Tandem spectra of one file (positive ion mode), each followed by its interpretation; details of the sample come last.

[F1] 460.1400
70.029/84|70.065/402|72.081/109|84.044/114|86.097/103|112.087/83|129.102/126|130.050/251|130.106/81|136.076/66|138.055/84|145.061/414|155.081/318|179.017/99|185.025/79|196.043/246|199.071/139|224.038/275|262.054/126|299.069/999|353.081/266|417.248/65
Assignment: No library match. No formula scored well. Low-mass fragments fit 155.081 C7H11N2O2+, 145.061 C5H9N2O3+, 138.055 C7H8NO2+, 136.076 C8H10NO+, 130.050 C5H8NO3+, 129.102 C6H13N2O+, 112.087 C5H10N3+, 86.097 C5H12N+, 84.044 C4H6NO+, 72.081 C4H10N+, 70.065 C4H8N+, 70.029 C3H4NO+. tR 1.9 min.

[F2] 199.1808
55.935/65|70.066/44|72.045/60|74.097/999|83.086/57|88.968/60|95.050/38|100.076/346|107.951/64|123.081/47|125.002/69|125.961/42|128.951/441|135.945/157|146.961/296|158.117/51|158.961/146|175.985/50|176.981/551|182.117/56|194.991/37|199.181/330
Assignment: Ion C11H23N2O+, likely [M+H]+ of C11H22N2O; structure open. tR 1.8 min.

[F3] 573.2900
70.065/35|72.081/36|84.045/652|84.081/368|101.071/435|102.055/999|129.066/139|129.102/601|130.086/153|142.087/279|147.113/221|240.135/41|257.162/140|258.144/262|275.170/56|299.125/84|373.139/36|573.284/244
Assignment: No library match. No formula scored well. Low-mass fragments fit 147.113 C6H15N2O2+, 142.087 C7H12NO2+, 130.086 C6H12NO2+, 129.102 C6H13N2O+, 129.066 C5H9N2O2+, 102.055 C4H8NO2+, 101.071 C4H9N2O+, 84.081 C5H10N+, 84.045 C4H6NO+. tR 1.8 min.

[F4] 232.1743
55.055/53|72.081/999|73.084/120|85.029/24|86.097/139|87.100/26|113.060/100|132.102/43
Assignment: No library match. No formula scored well. Low-mass fragments fit 86.097 C5H12N+, 72.081 C4H10N+, 55.055 C4H7+. tR 1.8 min.

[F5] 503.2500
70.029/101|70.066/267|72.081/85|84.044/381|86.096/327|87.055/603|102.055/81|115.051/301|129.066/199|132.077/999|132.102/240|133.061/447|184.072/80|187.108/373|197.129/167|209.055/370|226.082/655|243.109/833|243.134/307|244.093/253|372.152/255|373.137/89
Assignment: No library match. Tentative formulas, best first: C25H35N4O7+ (93% of fragment height). Low-mass fragments fit 132.102 C6H14NO2+, 129.066 C5H9N2O2+, 115.051 C4H7N2O2+, 102.055 C4H8NO2+, 87.055 C3H7N2O+, 86.096 C5H12N+, 84.044 C4H6NO+, 72.081 C4H10N+, 70.066 C4H8N+, 70.029 C3H4NO+. tR 1.7 min.

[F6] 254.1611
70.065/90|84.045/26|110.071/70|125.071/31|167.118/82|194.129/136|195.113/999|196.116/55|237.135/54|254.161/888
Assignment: Tentatively Verpacamide A, NC(N)=NCCCC1NC(=O)C2CCCN2C1=O or a related isomer (C11H19N5O2, [M+H]+). Class: Carboxylic acids and derivatives. tR 1.8 min.
Possible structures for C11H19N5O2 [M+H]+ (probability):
  Verpacamide A, NC(N)=NCCCC1NC(=O)C2CCCN2C1=O, p=60%
  none of these, p=40%
Annotated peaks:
  70.065 C4H8N+ (loss of C7H12N4O2)
  110.071 C5H8N3+ (loss of C6H12N2O2)
  167.118 C9H15N2O+ (loss of C2H5N3O)
  194.129 C10H16N3O+ (loss of CH4N2O)
  195.113 C10H15N2O2+ (loss of CH5N3)
  237.135 C11H17N4O2+ (loss of NH3)
  254.161 precursor

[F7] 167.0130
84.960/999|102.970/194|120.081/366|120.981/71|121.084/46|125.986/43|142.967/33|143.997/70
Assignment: Likely calcium adduct ion: CaC5H7N2O2+. tR 1.8 min.

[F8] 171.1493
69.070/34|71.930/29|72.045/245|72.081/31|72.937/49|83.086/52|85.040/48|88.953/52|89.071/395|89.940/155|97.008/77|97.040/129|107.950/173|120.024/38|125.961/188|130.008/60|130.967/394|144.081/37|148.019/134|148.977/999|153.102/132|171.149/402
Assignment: Best ion formula, uncertain: C9H19N2O+. Much of the strong signal is not assigned to this ion. tR 1.8 min.

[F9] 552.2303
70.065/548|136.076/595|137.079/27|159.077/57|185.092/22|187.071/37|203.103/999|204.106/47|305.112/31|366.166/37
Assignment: Tentatively CC(NC(=O)C(N)CC(=O)O)C(=O)NC(Cc1ccc(O)cc1)C(=O)N1CCCC1C(=O)NC(CO)C(=O)O or a related isomer (C24H33N5O10, [M+H]+). Class: Polypeptides. tR 1.8 min.
Possible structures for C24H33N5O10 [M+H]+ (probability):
  CC(NC(=O)C(N)CC(=O)O)C(=O)NC(Cc1ccc(O)cc1)C(=O)N1CCCC1C(=O)NC(CO)C(=O)O, p=24%
  NCC(=O)NC(CCC(=O)O)C(=O)NC(Cc1ccc(O)cc1)C(=O)N1CCCC1C(=O)NC(CO)C(=O)O (in silico), p=3%
  none of these, p=73%
Annotated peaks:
  70.065 C4H8N+
  136.076 C8H10NO+
  159.077 C6H11N2O3+
  203.103 C8H15N2O4+

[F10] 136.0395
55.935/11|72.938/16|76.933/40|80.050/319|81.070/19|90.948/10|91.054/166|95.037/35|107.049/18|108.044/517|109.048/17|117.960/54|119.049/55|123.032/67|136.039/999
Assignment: Likely 5-Aminosalicylic acid, Nc1ccc(O)c(C(=O)O)c1 or a close isomer (C7H7NO3, [M+H-H2O]+). Class: Benzene and substituted derivatives. tR 1.9 min.
Possible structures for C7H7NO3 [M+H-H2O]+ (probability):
  5-Aminosalicylic acid, Nc1ccc(O)c(C(=O)O)c1, p=24%
  none of these, p=76%
Annotated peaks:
  80.050 C5H6N+ (loss of C2O2)
  108.044 C6H6NO+ (loss of CO)
  123.032 C6H5NO2+•
  136.039 precursor

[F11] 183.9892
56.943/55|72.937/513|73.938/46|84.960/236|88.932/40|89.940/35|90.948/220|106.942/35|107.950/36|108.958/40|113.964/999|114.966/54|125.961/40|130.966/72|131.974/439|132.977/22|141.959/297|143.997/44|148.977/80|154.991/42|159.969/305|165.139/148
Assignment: Likely inorganic or metal-containing ion. tR 1.9 min.

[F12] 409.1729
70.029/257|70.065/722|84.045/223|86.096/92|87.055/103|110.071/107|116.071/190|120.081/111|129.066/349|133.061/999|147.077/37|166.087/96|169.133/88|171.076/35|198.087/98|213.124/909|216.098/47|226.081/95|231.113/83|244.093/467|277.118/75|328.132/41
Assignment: Tentatively Asp-Gln-Phe, NC(=O)CCC(NC(=O)C(N)CC(=O)O)C(=O)NC(Cc1ccccc1)C(=O)O or a related isomer (C18H24N4O7, [M+H]+). tR 1.8 min.
Possible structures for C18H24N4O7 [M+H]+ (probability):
  Asp-Gln-Phe, NC(=O)CCC(NC(=O)C(N)CC(=O)O)C(=O)NC(Cc1ccccc1)C(=O)O, p=28%
  none of these, p=72%
Annotated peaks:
  70.029 C3H4NO+
  70.065 C4H8N+
  84.045 C4H6NO+
  86.096 C5H12N+
  87.055 C3H7N2O+
  110.071 C5H8N3+
  116.071 C5H10NO2+
  120.081 C8H10N+
  129.066 C5H9N2O2+
  133.061 C4H9N2O3+
  166.087 C9H12NO2+
  169.133 C9H17N2O+
  198.087 C8H12N3O3+
  213.124 C10H17N2O3+ (loss of C8H8N2O4)
  216.098 C8H14N3O4+ (loss of C10H11NO3)
  226.081 C9H12N3O4+ (loss of C9H13NO3)
  231.113 C13H15N2O2+ (loss of C5H10N2O5)
  244.093 C9H14N3O5+ (loss of C9H11NO2)
  277.118 C14H17N2O4+ (loss of C4H8N2O3)

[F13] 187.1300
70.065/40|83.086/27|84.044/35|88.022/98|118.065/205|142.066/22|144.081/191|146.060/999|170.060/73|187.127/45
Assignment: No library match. No formula scored well. tR 1.9 min.

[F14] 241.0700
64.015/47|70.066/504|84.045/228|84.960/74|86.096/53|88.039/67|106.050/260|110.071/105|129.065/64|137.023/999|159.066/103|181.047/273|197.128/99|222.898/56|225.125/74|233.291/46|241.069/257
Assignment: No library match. No formula scored well. Low-mass fragments fit 129.065 C5H9N2O2+, 110.071 C5H8N3+, 106.050 C3H8NO3+, 88.039 C3H6NO2+, 84.045 C4H6NO+, 70.066 C4H8N+. tR 1.8 min.

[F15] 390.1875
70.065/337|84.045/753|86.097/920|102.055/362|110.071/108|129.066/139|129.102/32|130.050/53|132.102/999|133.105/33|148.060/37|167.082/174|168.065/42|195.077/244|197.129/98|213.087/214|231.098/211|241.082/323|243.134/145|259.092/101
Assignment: Tentatively Glu-Glu-Leu, CC(C)CC(NC(=O)C(CCC(=O)O)NC(=O)C(N)CCC(=O)O)C(=O)O or a related isomer (C16H27N3O8, [M+H]+). Class: Polypeptides. tR 1.9 min.
Possible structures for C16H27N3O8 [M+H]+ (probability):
  Glu-Glu-Leu, CC(C)CC(NC(=O)C(CCC(=O)O)NC(=O)C(N)CCC(=O)O)C(=O)O, p=34%
  Glu-Glu-Ile, CCC(C)C(NC(=O)C(CCC(=O)O)NC(=O)C(N)CCC(=O)O)C(=O)O, p=10%
  none of these, p=56%
Annotated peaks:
  70.065 C4H8N+
  84.045 C4H6NO+
  86.097 C5H12N+
  102.055 C4H8NO2+
  110.071 C5H8N3+
  129.066 C5H9N2O2+
  130.050 C5H8NO3+
  132.102 C6H14NO2+
  167.082 C8H11N2O2+
  168.065 C8H10NO3+
  195.077 C9H11N2O3+ (loss of C7H17NO5)
  197.129 C10H17N2O2+ (loss of C6H11NO6)
  213.087 C9H13N2O4+ (loss of C7H15NO4)
  231.098 C9H15N2O5+ (loss of C7H13NO3)
  241.082 C10H13N2O5+ (loss of C6H15NO3)
  243.134 C11H19N2O4+ (loss of C5H9NO4)
  259.092 C10H15N2O6+ (loss of C6H13NO2)

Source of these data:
Sample origin: Escherichia coli
Instrument: Q Exactive
Preparation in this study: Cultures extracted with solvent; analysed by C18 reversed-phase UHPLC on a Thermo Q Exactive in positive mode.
Method: C18 RP-UHPLC positive, Q Exactive
Study: cheese cultures - Jan 2018
Keywords: cheese, bacteria, fungi, untargeted
MassIVE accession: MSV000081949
